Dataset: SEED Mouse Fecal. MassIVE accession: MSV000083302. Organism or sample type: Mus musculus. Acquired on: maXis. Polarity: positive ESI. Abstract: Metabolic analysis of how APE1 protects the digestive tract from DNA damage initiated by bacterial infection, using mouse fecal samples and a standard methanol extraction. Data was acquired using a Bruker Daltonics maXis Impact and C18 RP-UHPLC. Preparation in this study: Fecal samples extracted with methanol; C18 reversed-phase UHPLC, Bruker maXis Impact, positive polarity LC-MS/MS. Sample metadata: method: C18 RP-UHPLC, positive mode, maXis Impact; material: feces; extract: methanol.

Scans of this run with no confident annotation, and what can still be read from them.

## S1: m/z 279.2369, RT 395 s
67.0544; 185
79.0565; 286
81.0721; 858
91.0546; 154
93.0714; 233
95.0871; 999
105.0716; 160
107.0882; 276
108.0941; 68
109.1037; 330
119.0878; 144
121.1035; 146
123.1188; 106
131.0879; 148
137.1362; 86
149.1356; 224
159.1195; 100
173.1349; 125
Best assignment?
Likely the lipid FA 18:3 (C18H30O2, [M+H]+).
Peaks:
67.0544: C5H7+
79.0565: C6H7+
81.0721: C6H9+
91.0546: C7H7+
93.0714: C7H9+
95.0871: C7H11+
105.0716: C8H9+
119.0878: C9H11+
121.1035: C9H13+
123.1188: C9H15+
131.0879: C10H11+

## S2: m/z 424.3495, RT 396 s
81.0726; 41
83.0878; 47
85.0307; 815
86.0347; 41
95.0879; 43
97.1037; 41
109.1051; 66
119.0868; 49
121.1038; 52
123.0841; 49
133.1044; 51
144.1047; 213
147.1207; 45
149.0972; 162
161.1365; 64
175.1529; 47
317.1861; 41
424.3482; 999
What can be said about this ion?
Ion formula C25H46NO4+; adduct and structure open. Likely class: Fatty Acyls. A better scan would help confirm this.
Peaks:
83.0878: C6H11+
85.0307: C4H5O2+
119.0868: C9H11+
149.0972: C10H13O+
424.3482: C25H46NO4+ (precursor)

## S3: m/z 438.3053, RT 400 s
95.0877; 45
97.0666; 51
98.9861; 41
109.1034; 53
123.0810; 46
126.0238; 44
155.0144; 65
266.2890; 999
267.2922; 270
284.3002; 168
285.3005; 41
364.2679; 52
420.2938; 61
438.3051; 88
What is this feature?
Ion formula C21H45NO6P+; adduct and structure open.

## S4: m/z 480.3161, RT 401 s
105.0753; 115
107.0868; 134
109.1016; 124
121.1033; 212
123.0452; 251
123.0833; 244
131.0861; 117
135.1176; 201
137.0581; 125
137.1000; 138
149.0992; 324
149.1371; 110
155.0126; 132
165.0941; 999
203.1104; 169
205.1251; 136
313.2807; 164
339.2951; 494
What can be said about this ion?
Tentatively the lipid LPE 18:1 (C23H46NO7P, [M+H]+). A better scan would help confirm this.
Peaks:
107.0868: C8H11+
109.1016: C8H13+
121.1033: C9H13+
123.0452: C7H7O2+
131.0861: C10H11+
135.1176: C10H15+
205.1251: C13H17O2+
339.2951: C21H39O3+

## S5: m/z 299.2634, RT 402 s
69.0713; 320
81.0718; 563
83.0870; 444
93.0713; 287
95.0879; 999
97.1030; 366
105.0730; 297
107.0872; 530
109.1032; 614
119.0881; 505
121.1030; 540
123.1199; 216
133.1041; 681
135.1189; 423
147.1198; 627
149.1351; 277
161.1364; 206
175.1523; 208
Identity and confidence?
By mass alone: 109.1032 C8H13+, 97.1030 C7H13+, 95.0879 C7H11+, 93.0713 C7H9+, 83.0870 C6H11+, 81.0718 C6H9+, 69.0713 C5H9+. No formula scored well. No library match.

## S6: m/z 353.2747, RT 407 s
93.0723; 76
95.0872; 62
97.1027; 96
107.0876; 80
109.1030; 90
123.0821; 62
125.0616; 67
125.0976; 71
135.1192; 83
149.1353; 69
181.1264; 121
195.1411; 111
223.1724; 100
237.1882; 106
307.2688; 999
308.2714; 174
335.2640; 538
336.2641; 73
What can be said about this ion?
Best ion formula, uncertain: C21H37O4+. A better scan would help confirm this.

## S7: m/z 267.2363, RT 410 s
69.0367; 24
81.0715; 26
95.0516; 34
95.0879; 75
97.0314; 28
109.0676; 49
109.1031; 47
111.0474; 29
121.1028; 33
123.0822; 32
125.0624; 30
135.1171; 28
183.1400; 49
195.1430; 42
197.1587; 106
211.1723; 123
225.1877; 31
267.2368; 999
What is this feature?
Neutral losses: C3H6 to 225.1877, C4H8 to 211.1723. By mass alone: 121.1028 C9H13+, 109.1031 C8H13+, 95.0879 C7H11+, 81.0715 C6H9+. No formula scored well. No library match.

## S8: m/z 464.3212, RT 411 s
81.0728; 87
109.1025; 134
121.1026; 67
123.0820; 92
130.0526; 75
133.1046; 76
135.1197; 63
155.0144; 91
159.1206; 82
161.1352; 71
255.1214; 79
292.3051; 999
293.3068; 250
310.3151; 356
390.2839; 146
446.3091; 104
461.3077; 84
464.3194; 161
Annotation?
Ion formula C23H47NO6P+; adduct and structure open. A better scan would help confirm this.

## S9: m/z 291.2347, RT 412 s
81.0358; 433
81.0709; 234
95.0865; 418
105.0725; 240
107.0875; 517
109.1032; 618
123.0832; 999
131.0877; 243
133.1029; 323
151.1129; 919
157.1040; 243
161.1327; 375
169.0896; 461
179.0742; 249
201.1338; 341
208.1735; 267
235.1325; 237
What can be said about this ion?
Best ion formula, uncertain: C19H31O2+.
Chance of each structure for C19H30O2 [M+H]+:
androst-5-en-3beta,17beta-diol, CC12CCC(O)CC1=CCC1C2CCC2(C)C(O)CCC12, p=0.17
4-Androstenediol, CC12CCC(O)C=C1CCC1C2CCC2(C)C(O)CCC12, p=0.10
COCC1(C)CCCC2(C)C3=C(CC=C(OC)C3)CCC12, p=0.05
other, p=0.68
Peaks:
81.0709: C6H9+
95.0865: C7H11+
107.0875: C8H11+
109.1032: C8H13+
131.0877: C10H11+
133.1029: C10H13+
151.1129: C10H15O+
161.1327: C12H17+

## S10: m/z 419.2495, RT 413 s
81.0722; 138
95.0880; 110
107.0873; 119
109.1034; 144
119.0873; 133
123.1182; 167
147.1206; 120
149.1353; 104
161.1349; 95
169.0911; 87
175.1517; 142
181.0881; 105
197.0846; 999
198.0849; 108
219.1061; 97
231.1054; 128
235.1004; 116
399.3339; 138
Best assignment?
Best ion formula, uncertain: C24H35O6+. A better scan would help confirm this. Much of the strong signal is not assigned to this ion.

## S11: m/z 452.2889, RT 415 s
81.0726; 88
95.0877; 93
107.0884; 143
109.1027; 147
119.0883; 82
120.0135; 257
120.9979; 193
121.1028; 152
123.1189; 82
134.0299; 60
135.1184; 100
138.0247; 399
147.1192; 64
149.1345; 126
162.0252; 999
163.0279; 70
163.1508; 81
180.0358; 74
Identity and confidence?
By mass alone: 163.1508 C12H19+, 149.1345 C11H17+, 135.1184 C10H15+, 123.1189 C9H15+, 121.1028 C9H13+, 109.1027 C8H13+, 95.0877 C7H11+. No formula scored well. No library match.

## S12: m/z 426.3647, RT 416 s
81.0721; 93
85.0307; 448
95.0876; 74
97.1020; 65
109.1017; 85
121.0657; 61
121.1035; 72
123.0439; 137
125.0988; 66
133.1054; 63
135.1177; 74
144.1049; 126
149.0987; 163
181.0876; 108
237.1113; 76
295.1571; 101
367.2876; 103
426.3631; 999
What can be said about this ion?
Ion formula C25H48NO4+; adduct and structure open. A better scan would help confirm this.
Peaks:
81.0721: C6H9+
85.0307: C4H5O2+
95.0876: C7H11+
97.1020: C7H13+
109.1017: C8H13+
121.0657: C8H9O+
121.1035: C9H13+
123.0439: C7H7O2+
135.1177: C10H15+
181.0876: C10H13O3+
367.2876: C22H39O4+
426.3631: C25H48NO4+ (precursor)

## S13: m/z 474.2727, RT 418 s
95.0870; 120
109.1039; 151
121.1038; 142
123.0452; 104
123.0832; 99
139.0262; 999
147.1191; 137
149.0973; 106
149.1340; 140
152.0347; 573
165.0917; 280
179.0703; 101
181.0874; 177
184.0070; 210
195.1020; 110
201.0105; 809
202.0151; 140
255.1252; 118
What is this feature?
Best ion formula, uncertain: C25H41NNaO4S+. A better scan would help confirm this.
Chance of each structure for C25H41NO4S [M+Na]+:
CC(=O)NC(CS(=O)CC=C(C)CCC=C(C)CCC=C(C)CCC=C(C)C)C(=O)O, p=0.22
other, p=0.78
Peaks:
95.0870: C7H11+
123.0452: C7H7O2+
149.0973: C10H13O+
149.1340: C11H17+
152.0347: C7H6NO3+
165.0917: C10H13O2+
181.0874: C10H13O3+

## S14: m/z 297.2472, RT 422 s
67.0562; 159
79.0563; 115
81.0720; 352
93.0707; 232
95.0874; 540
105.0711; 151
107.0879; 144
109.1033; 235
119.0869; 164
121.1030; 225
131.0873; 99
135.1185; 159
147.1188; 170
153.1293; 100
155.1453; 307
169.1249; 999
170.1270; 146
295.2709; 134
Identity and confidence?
Ion formula C18H33O3+; adduct and structure open. A better scan would help confirm this.
Peaks:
67.0562: C5H7+
79.0563: C6H7+
81.0720: C6H9+
93.0707: C7H9+
95.0874: C7H11+
105.0711: C8H9+
107.0879: C8H11+
109.1033: C8H13+
119.0869: C9H11+
121.1030: C9H13+
131.0873: C10H11+
135.1185: C10H15+
147.1188: C11H15+
153.1293: C10H17O+
155.1453: C10H19O+
169.1249: C10H17O2+

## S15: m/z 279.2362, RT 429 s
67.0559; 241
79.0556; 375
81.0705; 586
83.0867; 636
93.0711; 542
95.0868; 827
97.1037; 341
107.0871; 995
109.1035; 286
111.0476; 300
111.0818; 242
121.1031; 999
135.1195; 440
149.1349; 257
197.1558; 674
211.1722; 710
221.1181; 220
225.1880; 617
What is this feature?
Best ion formula, uncertain: C18H31O2+. A better scan would help confirm this.
Peaks:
67.0559: C5H7+
79.0556: C6H7+
81.0705: C6H9+
83.0867: C6H11+
93.0711: C7H9+
95.0868: C7H11+
107.0871: C8H11+
109.1035: C8H13+
111.0818: C7H11O+
121.1031: C9H13+
149.1349: C11H17+
197.1558: C12H21O2+
211.1722: C13H23O2+
225.1880: C14H25O2+

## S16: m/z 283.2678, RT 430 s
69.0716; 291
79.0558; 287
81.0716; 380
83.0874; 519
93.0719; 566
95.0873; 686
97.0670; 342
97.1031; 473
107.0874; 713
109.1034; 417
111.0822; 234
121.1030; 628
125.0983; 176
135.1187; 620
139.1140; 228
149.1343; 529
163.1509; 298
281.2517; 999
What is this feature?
Best ion formula, uncertain: C18H35O2+. This ion alone may not settle the call.
Peaks:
69.0716: C5H9+
79.0558: C6H7+
81.0716: C6H9+
83.0874: C6H11+
93.0719: C7H9+
95.0873: C7H11+
97.0670: C6H9O+
97.1031: C7H13+
107.0874: C8H11+
109.1034: C8H13+
111.0822: C7H11O+
121.1030: C9H13+
125.0983: C8H13O+
135.1187: C10H15+
139.1140: C9H15O+
149.1343: C11H17+

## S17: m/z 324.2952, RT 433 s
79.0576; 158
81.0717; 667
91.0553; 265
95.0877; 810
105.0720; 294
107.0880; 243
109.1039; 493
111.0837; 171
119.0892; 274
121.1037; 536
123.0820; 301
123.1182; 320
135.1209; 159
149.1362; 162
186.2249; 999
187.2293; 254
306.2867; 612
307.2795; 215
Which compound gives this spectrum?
Ion formula C20H38NO2+; adduct and structure open. A better scan would help confirm this.

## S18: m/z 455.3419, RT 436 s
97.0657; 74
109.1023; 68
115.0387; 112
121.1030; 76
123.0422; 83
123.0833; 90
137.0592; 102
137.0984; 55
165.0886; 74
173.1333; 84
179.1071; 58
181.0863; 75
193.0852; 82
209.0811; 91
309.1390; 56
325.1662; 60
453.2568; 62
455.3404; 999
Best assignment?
Best ion formula, uncertain: C24H48NaO6+. A better scan would help confirm this.
Peaks:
97.0657: C6H9O+
109.1023: C8H13+
121.1030: C9H13+
123.0422: C5H8NaO2+
137.0984: C9H13O+
165.0886: C8H14NaO2+
173.1333: C13H17+
455.3404: C24H48NaO6+ (precursor)

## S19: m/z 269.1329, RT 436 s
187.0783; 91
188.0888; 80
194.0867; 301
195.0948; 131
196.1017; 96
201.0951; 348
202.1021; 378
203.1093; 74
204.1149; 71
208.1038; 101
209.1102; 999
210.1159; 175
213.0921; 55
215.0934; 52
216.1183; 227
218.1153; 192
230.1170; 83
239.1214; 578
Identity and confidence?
Neutral losses: CH2O to 239.1214, C2H4O2 to 209.1102. Ranked ion formulas (unconfirmed): C13H21N2O2S+ (78% of fragment height). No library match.

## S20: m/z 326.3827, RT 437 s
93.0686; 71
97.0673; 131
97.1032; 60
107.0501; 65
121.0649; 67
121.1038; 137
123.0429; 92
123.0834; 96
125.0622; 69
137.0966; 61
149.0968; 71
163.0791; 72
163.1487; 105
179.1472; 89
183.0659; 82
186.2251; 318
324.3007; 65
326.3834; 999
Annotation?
Best ion formula, uncertain: C22H48N+. A better scan would help confirm this.

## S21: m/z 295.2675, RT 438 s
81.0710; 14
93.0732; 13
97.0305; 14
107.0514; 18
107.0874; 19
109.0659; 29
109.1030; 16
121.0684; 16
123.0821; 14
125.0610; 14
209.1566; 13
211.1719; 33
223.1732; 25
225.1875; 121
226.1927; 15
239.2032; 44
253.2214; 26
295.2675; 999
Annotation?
Best ion formula, uncertain: C19H35O2+.
Peaks:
81.0710: C6H9+
97.0305: C5H5O2+
107.0514: C7H7O+
107.0874: C8H11+
109.0659: C7H9O+
109.1030: C8H13+
123.0821: C8H11O+
125.0610: C7H9O2+
209.1566: C13H21O2+
211.1719: C13H23O2+
225.1875: C14H25O2+
239.2032: C15H27O2+
295.2675: C19H35O2+ (precursor)

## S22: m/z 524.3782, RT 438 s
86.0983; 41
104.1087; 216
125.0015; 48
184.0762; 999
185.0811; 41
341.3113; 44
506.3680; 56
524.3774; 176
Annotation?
Ion formula C26H55NO7P+; adduct and structure open. Likely class: Glycerophospholipids. A better scan would help confirm this.
Peaks:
86.0983: C5H12N+
104.1087: C5H14NO+
125.0015: C2H6O4P+
506.3680: C26H53NO6P+
524.3774: C26H55NO7P+ (precursor)

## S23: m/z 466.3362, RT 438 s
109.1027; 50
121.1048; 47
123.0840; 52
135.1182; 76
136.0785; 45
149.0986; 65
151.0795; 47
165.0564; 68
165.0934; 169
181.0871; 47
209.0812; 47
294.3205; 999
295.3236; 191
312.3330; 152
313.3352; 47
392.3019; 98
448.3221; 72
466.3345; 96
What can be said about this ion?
Ion formula C23H49NO6P+; adduct and structure open. A better scan would help confirm this.

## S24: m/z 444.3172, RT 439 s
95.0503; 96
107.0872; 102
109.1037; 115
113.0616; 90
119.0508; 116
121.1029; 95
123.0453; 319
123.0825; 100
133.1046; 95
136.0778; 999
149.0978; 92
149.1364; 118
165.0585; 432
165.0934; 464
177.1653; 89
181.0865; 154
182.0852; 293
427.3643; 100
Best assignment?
Likely the lipid FA 18:2 amide of tyrosine (C27H41NO4, [M+H]+). A better scan would help confirm this.
Peaks:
95.0503: C6H7O+
107.0872: C8H11+
113.0616: C6H9O2+
119.0508: C8H7O+
121.1029: C9H13+
123.0453: C7H7O2+
123.0825: C8H11O+
136.0778: C8H10NO+
149.0978: C10H13O+
165.0934: C10H13O2+
177.1653: C13H21+
181.0865: C10H13O3+

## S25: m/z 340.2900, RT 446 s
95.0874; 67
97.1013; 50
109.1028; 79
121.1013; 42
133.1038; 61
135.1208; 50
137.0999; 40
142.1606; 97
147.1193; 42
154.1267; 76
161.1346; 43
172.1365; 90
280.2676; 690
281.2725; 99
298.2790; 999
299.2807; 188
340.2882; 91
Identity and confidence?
Ion C20H38NO3+, likely [M+H]+ of C20H37NO3; structure open. Likely class: Fatty Acyls.
Peaks:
95.0874: C7H11+
97.1013: C7H13+
109.1028: C8H13+
121.1013: C9H13+
142.1606: C9H20N+
147.1193: C11H15+
161.1346: C12H17+
280.2676: C18H34NO+
298.2790: C18H36NO2+
340.2882: C20H38NO3+ (precursor)
